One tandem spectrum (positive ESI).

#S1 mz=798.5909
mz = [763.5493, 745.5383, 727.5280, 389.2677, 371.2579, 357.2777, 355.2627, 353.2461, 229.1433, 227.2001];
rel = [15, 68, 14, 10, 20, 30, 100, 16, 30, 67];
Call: Formula: undetermined. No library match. Retention 7.8 min.

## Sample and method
Sample origin: Homo sapiens
Mass spectrometer: Q Exactive
Study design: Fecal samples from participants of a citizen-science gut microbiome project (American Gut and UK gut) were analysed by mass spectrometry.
Sample metadata: material: feces; method: Q Exactive
Title: AMG SeedGrant
